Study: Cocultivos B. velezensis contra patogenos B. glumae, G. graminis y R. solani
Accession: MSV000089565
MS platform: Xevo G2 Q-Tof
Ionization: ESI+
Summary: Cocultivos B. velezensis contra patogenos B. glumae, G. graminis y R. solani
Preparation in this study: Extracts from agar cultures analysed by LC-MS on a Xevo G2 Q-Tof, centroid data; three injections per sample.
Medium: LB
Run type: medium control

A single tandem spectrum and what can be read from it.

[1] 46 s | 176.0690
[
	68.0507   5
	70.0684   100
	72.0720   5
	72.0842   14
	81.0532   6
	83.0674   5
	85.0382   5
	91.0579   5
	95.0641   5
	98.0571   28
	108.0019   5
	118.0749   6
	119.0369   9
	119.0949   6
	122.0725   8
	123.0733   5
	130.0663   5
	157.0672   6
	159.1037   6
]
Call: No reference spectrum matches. No confident formula. Low-mass fragments fit 68.0507 C4H6N+.
